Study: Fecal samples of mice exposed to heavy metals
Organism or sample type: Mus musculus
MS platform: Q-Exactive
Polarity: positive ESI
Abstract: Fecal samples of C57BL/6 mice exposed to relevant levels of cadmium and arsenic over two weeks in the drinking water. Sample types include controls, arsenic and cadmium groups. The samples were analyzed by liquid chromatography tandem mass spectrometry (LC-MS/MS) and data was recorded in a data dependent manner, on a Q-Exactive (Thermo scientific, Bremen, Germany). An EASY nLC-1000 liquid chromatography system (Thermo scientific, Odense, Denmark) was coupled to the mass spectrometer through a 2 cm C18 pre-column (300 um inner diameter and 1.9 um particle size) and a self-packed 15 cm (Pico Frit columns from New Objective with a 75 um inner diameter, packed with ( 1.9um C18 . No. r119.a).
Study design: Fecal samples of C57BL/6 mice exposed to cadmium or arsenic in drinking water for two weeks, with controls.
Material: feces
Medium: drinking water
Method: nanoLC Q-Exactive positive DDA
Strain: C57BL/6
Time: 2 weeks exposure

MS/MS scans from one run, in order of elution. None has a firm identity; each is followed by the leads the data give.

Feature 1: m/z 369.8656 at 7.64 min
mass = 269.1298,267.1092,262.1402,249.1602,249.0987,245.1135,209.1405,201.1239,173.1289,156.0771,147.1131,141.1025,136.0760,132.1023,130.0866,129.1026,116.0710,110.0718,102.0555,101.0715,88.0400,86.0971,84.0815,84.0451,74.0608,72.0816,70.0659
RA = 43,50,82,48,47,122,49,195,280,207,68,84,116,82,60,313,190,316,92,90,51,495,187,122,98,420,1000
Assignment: Low-mass fragments fit 156.0771 C6H10N3O2+, 147.1131 C6H15N2O2+, 116.0710 C5H10NO2+, 110.0718 C5H8N3+, 102.0555 C4H8NO2+, 101.0715 C4H9N2O+, 88.0400 C3H6NO2+, 86.0971 C5H12N+, 84.0815 C5H10N+, 84.0451 C4H6NO+, 74.0608 C3H8NO+, 72.0816 C4H10N+, 70.0659 C4H8N+. Possible markers: 110.0718 (histidine immonium), 86.0971 (leucine or isoleucine immonium), 84.0815 (lysine or pipecolate immonium). No confident formula. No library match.

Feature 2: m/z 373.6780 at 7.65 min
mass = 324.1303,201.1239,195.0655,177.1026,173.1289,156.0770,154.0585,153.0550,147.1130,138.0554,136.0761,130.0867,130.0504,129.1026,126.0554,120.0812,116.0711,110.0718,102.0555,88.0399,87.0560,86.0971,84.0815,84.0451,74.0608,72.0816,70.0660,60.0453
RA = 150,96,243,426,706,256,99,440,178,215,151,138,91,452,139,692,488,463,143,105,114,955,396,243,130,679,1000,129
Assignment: Low-mass fragments fit 156.0770 C6H10N3O2+, 147.1130 C6H15N2O2+, 130.0504 C5H8NO3+, 120.0812 C8H10N+, 116.0711 C5H10NO2+, 110.0718 C5H8N3+, 102.0555 C4H8NO2+, 88.0399 C3H6NO2+, 87.0560 C3H7N2O+, 86.0971 C5H12N+, 84.0815 C5H10N+, 84.0451 C4H6NO+, 74.0608 C3H8NO+, 72.0816 C4H10N+, 70.0660 C4H8N+, 60.0453 C2H6NO+. Possible markers: 120.0812 (phenylalanine immonium), 110.0718 (histidine immonium), 86.0971 (leucine or isoleucine immonium). No confident formula. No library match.

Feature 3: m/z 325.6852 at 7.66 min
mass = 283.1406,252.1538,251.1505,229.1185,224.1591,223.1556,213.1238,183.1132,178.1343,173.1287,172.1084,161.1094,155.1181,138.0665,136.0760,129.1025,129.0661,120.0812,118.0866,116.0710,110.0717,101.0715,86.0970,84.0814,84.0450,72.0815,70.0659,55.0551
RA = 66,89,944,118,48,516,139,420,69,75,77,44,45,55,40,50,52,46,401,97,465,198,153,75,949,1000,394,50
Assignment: Low-mass fragments fit 118.0866 C5H12NO2+, 116.0710 C5H10NO2+, 110.0717 C5H8N3+, 101.0715 C4H9N2O+, 86.0970 C5H12N+, 84.0814 C5H10N+, 84.0450 C4H6NO+, 72.0815 C4H10N+, 70.0659 C4H8N+. Possible markers: 110.0717 (histidine immonium), 86.0970 (leucine or isoleucine immonium), 84.0450 (glutamate or glutamine fragment). No confident formula. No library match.

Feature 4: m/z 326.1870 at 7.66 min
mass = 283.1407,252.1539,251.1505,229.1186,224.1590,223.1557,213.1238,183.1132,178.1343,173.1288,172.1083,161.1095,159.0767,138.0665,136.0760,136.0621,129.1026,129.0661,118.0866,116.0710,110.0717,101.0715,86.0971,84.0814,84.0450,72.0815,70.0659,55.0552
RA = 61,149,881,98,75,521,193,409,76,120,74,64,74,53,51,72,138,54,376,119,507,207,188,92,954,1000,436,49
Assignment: Low-mass fragments fit 138.0665 C6H8N3O+, 129.0661 C5H9N2O2+, 118.0866 C5H12NO2+, 116.0710 C5H10NO2+, 110.0717 C5H8N3+, 101.0715 C4H9N2O+, 86.0971 C5H12N+, 84.0814 C5H10N+, 84.0450 C4H6NO+, 72.0815 C4H10N+, 70.0659 C4H8N+. Possible markers: 110.0717 (histidine immonium), 86.0971 (leucine or isoleucine immonium), 84.0450 (glutamate or glutamine fragment). No confident formula. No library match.

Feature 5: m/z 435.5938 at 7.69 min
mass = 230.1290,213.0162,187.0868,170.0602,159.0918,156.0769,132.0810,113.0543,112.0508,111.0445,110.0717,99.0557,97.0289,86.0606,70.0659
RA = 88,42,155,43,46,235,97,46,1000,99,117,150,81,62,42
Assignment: Low-mass fragments fit 156.0769 C6H10N3O2+, 132.0810 C9H10N+, 112.0508 C4H6N3O+, 110.0717 C5H8N3+, 99.0557 C4H7N2O+, 97.0289 C5H5O2+, 86.0606 C4H8NO+. No confident formula. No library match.

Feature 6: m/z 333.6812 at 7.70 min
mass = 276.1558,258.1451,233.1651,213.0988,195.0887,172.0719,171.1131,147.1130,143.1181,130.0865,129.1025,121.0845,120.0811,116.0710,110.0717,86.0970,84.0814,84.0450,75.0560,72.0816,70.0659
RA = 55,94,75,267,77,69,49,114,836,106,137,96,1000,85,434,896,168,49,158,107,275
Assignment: Low-mass fragments fit 120.0811 C8H10N+, 116.0710 C5H10NO2+, 110.0717 C5H8N3+, 86.0970 C5H12N+, 84.0814 C5H10N+, 75.0560 C2H7N2O+, 72.0816 C4H10N+, 70.0659 C4H8N+. Possible markers: 120.0811 (phenylalanine immonium), 110.0717 (histidine immonium), 86.0970 (leucine or isoleucine immonium). No confident formula. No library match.

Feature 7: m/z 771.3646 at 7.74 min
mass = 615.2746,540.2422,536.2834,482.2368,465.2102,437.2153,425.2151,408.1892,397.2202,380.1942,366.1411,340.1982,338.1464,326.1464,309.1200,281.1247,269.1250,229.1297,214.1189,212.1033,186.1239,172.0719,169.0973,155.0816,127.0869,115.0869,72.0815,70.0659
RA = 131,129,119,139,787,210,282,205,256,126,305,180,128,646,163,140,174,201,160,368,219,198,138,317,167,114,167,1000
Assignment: Low-mass fragments fit 172.0719 C6H10N3O3+, 115.0869 C5H11N2O+, 72.0815 C4H10N+, 70.0659 C4H8N+. Possible markers: 70.0659 (proline immonium). No confident formula. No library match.

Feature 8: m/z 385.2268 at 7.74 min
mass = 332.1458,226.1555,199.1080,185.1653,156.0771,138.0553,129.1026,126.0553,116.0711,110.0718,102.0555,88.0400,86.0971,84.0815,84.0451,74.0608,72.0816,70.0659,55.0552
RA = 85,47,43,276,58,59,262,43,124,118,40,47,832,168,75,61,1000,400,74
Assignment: Low-mass fragments fit 156.0771 C6H10N3O2+, 116.0711 C5H10NO2+, 110.0718 C5H8N3+, 86.0971 C5H12N+, 84.0815 C5H10N+, 84.0451 C4H6NO+, 74.0608 C3H8NO+, 72.0816 C4H10N+, 70.0659 C4H8N+, 55.0552 C4H7+. Possible markers: 86.0971 (leucine or isoleucine immonium), 84.0815 (lysine or pipecolate immonium), 70.0659 (proline immonium). Candidate ion formulas, none certain: C18H33N4O3S+ (score 0.13, explains 96%). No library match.

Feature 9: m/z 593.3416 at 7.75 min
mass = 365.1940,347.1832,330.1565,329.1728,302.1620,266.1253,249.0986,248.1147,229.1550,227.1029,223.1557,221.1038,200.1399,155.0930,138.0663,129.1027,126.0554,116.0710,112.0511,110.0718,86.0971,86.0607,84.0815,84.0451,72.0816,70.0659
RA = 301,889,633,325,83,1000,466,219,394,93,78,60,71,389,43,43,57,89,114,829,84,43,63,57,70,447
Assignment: Low-mass fragments fit 155.0930 C6H11N4O+, 116.0710 C5H10NO2+, 112.0511 C4H6N3O+, 110.0718 C5H8N3+, 86.0971 C5H12N+, 84.0815 C5H10N+, 84.0451 C4H6NO+, 72.0816 C4H10N+, 70.0659 C4H8N+. Possible markers: 110.0718 (histidine immonium), 70.0659 (proline immonium). No confident formula. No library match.

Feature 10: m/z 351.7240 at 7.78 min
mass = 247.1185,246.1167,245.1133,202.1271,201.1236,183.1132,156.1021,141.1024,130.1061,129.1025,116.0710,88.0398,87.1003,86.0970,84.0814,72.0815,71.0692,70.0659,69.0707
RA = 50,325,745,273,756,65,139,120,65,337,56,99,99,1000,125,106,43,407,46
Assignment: Low-mass fragments fit 116.0710 C5H10NO2+, 88.0398 C3H6NO2+, 86.0970 C5H12N+, 84.0814 C5H10N+, 72.0815 C4H10N+, 70.0659 C4H8N+. Possible markers: 86.0970 (leucine or isoleucine immonium), 70.0659 (proline immonium). No confident formula. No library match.

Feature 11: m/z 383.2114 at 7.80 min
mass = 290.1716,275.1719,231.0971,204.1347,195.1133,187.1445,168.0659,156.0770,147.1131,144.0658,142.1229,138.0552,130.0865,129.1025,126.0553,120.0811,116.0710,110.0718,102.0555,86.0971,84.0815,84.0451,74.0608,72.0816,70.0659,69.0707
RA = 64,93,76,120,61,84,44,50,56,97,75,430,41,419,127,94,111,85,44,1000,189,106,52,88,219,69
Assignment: Low-mass fragments fit 156.0770 C6H10N3O2+, 147.1131 C6H15N2O2+, 144.0658 C6H10NO3+, 120.0811 C8H10N+, 116.0710 C5H10NO2+, 110.0718 C5H8N3+, 86.0971 C5H12N+, 84.0815 C5H10N+, 84.0451 C4H6NO+, 74.0608 C3H8NO+, 72.0816 C4H10N+, 70.0659 C4H8N+, 69.0707 C5H9+. Possible markers: 86.0971 (leucine or isoleucine immonium), 84.0815 (lysine or pipecolate immonium), 70.0659 (proline immonium). Candidate ion formulas, none certain: C18H31N4O3S+ (score 0.22, explains 93%). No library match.

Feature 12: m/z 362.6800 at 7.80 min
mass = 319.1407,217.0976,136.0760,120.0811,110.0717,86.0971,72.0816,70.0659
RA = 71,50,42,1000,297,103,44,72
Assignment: Low-mass fragments fit 120.0811 C8H10N+, 110.0717 C5H8N3+, 86.0971 C5H12N+, 70.0659 C4H8N+. Possible markers: 120.0811 (phenylalanine immonium), 110.0717 (histidine immonium). No confident formula. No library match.

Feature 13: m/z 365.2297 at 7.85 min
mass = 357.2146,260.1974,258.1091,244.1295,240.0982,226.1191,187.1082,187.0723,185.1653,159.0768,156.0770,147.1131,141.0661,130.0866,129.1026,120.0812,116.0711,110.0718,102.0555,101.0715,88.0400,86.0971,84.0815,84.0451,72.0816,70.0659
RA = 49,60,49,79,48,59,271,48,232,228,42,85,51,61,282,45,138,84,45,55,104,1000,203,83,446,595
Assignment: Precursor loses C6H12O6 to 185.1653. Low-mass fragments fit 159.0768 C6H11N2O3+, 147.1131 C6H15N2O2+, 141.0661 C6H9N2O2+, 116.0711 C5H10NO2+, 101.0715 C4H9N2O+, 88.0400 C3H6NO2+, 86.0971 C5H12N+, 84.0815 C5H10N+, 84.0451 C4H6NO+, 72.0816 C4H10N+, 70.0659 C4H8N+. Possible markers: 86.0971 (leucine or isoleucine immonium), 84.0815 (lysine or pipecolate immonium), 70.0659 (proline immonium). Candidate ion formulas, none certain: C17H29N6O3+ (score 0.12, explains 97%). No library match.

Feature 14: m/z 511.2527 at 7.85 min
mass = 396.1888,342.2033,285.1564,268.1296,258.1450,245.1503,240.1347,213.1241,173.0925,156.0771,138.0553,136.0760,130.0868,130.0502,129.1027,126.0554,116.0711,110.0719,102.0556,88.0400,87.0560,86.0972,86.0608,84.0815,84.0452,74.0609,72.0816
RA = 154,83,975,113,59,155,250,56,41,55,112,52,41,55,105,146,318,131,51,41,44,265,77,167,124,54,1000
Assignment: Low-mass fragments fit 156.0771 C6H10N3O2+, 130.0502 C5H8NO3+, 116.0711 C5H10NO2+, 102.0556 C4H8NO2+, 86.0972 C5H12N+, 86.0608 C4H8NO+, 84.0815 C5H10N+, 84.0452 C4H6NO+, 74.0609 C3H8NO+, 72.0816 C4H10N+. Possible markers: 86.0972 (leucine or isoleucine immonium), 84.0815 (lysine or pipecolate immonium). No confident formula. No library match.

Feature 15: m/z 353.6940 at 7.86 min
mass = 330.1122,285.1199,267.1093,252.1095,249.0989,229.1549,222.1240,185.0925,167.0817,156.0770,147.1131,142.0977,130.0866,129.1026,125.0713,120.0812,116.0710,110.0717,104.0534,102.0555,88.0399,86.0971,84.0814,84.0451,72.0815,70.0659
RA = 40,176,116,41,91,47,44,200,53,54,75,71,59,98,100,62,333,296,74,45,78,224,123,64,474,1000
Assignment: Low-mass fragments fit 147.1131 C6H15N2O2+, 142.0977 C6H12N3O+, 120.0812 C8H10N+, 116.0710 C5H10NO2+, 110.0717 C5H8N3+, 88.0399 C3H6NO2+, 86.0971 C5H12N+, 84.0814 C5H10N+, 84.0451 C4H6NO+, 72.0815 C4H10N+, 70.0659 C4H8N+. Possible markers: 110.0717 (histidine immonium), 86.0971 (leucine or isoleucine immonium), 70.0659 (proline immonium). No confident formula. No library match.

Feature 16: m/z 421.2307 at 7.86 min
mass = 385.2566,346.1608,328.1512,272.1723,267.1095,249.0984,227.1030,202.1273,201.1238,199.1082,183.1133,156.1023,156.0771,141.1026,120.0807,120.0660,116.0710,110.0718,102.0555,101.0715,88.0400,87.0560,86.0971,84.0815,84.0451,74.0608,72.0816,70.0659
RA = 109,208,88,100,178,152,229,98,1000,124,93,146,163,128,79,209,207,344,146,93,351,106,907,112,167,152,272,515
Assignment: Precursor loses HCl to 385.2566. Low-mass fragments fit 156.0771 C6H10N3O2+, 120.0807 C8H10N+, 120.0660 C4H10NO3+, 116.0710 C5H10NO2+, 110.0718 C5H8N3+, 102.0555 C4H8NO2+, 101.0715 C4H9N2O+, 88.0400 C3H6NO2+, 87.0560 C3H7N2O+, 86.0971 C5H12N+, 84.0815 C5H10N+, 84.0451 C4H6NO+, 74.0608 C3H8NO+, 72.0816 C4H10N+, 70.0659 C4H8N+. Possible markers: 110.0718 (histidine immonium), 84.0451 (glutamate or glutamine fragment), 70.0659 (proline immonium). No confident formula. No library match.

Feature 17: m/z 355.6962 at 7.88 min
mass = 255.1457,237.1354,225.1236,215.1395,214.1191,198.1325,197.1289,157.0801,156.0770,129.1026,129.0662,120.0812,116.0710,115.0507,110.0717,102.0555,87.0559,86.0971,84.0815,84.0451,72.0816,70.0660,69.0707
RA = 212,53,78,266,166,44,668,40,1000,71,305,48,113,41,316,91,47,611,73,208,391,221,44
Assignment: Low-mass fragments fit 129.0662 C5H9N2O2+, 116.0710 C5H10NO2+, 110.0717 C5H8N3+, 102.0555 C4H8NO2+, 86.0971 C5H12N+, 84.0815 C5H10N+, 84.0451 C4H6NO+, 72.0816 C4H10N+, 70.0660 C4H8N+. Possible markers: 110.0717 (histidine immonium), 86.0971 (leucine or isoleucine immonium), 84.0451 (glutamate or glutamine fragment). No confident formula. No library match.

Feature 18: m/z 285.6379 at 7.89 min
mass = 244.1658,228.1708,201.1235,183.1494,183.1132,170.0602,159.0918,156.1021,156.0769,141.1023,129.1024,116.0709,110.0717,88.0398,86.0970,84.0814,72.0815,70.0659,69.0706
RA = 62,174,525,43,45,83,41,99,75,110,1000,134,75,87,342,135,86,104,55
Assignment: Low-mass fragments fit 84.0814 C5H10N+, 72.0815 C4H10N+, 70.0659 C4H8N+, 69.0706 C5H9+. No confident formula. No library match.

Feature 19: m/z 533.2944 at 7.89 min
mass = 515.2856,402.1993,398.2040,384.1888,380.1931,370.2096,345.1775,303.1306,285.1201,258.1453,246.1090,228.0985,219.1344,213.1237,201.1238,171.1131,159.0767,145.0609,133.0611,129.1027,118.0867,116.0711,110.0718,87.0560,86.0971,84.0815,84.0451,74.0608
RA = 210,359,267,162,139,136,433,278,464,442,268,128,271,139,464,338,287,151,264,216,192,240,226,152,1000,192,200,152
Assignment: Precursor loses H2O to 515.2856. Low-mass fragments fit 159.0767 C6H11N2O3+, 145.0609 C5H9N2O3+, 118.0867 C5H12NO2+, 116.0711 C5H10NO2+, 110.0718 C5H8N3+, 87.0560 C3H7N2O+, 86.0971 C5H12N+, 84.0815 C5H10N+, 84.0451 C4H6NO+, 74.0608 C3H8NO+. Possible markers: 110.0718 (histidine immonium), 84.0815 (lysine or pipecolate immonium), 84.0451 (glutamate or glutamine fragment). Candidate ion formulas, none certain: C22H41N6O9+ (score 0.09, explains 100%). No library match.
